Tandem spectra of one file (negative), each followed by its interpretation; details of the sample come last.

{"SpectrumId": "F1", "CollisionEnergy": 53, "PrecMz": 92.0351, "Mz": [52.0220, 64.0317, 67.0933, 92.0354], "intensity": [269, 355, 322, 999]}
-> Tentative composition C2H6NO3-. Observed at 37 s.

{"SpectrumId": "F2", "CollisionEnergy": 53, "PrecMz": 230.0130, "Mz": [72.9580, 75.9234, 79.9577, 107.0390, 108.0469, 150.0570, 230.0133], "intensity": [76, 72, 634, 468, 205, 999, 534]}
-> [M-H]- of C8H9NO5S, probably Paracetamol sulfate, CC(=O)Nc1ccc(OS(=O)(=O)O)cc1. Observed at 115 s.
Peaks: 230.0133: C8H8NO5S- precursor; 150.0570: C8H8NO2- (loss of SO3)
Ranked candidates for C8H9NO5S [M-H]-: Paracetamol sulfate, CC(=O)Nc1ccc(OS(=O)(=O)O)cc1 0.89; none of these 0.11

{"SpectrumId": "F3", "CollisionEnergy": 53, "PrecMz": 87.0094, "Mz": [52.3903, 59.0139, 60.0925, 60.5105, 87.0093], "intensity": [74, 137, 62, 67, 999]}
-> C3H3O3-; most likely C3H4O3 as [M-H]-. No structure assigned. Observed at 193 s.

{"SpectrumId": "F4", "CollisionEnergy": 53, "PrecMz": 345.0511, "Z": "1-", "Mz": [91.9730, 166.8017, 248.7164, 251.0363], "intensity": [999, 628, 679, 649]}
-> Reads as inorganic or metal-containing ion. Observed at 69 s.

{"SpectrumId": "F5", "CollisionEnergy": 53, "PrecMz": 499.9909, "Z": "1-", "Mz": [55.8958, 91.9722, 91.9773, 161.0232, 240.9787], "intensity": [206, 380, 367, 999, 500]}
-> Reads as inorganic or metal-containing ion. Observed at 49 s.

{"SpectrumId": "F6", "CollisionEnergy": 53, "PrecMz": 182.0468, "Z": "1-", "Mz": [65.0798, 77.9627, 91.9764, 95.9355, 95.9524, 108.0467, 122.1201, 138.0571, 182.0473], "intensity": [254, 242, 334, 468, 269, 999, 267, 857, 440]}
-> Mass differences fit CO2 to 138.0571, C2H2O3 to 108.0467. Observed at 241 s.

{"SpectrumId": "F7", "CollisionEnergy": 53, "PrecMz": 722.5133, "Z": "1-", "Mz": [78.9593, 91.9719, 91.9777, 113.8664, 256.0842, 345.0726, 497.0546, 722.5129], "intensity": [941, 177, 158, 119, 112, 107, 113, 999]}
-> Formula candidates: C41H73NO7P- (52% of fragment height). Observed at 416 s.

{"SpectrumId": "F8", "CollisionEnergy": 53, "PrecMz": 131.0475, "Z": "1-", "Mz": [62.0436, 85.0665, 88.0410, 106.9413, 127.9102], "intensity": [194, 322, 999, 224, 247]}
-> Mass differences fit HNCO to 88.0410. Observed at 238 s.

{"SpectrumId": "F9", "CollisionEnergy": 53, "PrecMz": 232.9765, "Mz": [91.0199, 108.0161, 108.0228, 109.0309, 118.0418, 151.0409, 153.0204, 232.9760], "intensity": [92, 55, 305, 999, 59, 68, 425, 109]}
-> The ion is C7H5O7S-. Observed at 347 s.

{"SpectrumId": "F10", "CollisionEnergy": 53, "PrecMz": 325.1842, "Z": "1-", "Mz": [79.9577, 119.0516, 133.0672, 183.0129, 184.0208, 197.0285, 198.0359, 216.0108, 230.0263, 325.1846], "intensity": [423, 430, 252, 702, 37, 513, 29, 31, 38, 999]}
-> C18H29O3S-; most likely C18H30O3S as [M-H]-. No structure assigned. Likely class: Benzene and substituted derivatives. Observed at 58 s.
Peaks: 325.1846: C18H29O3S- precursor; 197.0285: C9H9O3S-; 183.0129: C8H7O3S-; 133.0672: C9H9O-; 119.0516: C8H7O-

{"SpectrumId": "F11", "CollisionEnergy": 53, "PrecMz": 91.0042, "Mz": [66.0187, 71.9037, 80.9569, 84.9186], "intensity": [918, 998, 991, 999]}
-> Reads as inorganic or metal-containing ion. Observed at 314 s.

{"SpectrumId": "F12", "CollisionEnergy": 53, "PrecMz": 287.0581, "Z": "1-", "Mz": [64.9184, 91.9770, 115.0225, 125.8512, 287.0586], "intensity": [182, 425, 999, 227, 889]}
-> Reads as inorganic or metal-containing ion. Observed at 222 s.

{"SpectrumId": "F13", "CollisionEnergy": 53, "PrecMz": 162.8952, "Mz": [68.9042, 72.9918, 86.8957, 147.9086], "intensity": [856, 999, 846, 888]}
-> Reads as inorganic or metal-containing ion. The spectrum may be mixed. Observed at 27 s.

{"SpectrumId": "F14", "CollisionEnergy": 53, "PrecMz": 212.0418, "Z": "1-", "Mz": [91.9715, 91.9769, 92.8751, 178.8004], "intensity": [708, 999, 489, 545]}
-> Reads as inorganic or metal-containing ion. Observed at 390 s.

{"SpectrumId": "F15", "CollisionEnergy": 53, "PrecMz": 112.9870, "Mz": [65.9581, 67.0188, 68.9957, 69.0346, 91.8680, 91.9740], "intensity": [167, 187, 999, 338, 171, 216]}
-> No annotation. Observed at 264 s.

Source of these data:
Source: Rattus norvegicus
Acquired on: Thermo Q Exactive Orbitrap
Treatment: fluoxetine
Time: 3 weeks treatment
Dose: 15 mg/kg/day
Health: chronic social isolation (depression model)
Material: serum
This injection: group: Chronic social isolation
Study: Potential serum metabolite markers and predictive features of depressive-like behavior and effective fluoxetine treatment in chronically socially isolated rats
